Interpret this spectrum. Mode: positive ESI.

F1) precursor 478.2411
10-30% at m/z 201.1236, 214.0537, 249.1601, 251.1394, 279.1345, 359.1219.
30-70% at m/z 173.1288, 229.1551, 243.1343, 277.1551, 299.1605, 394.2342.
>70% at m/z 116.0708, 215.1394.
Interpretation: By mass alone: 173.1288 C8H17N2O2+, 116.0708 C5H10NO2+. No formula scored well. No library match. Eluted at 1.8 min.

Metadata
Source: Mycobacterium sp. OK889
Instrument: Q Exactive
Study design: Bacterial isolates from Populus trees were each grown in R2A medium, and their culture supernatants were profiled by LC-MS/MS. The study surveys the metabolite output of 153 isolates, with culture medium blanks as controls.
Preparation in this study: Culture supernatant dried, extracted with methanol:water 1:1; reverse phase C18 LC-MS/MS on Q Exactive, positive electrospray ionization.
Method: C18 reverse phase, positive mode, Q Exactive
Extract: methanol-water (1:1)
Material: culture supernatant
Strain: Mycobacterium sp. OK889
Medium: R2A
Project: Populus trees 153 microbial isolates
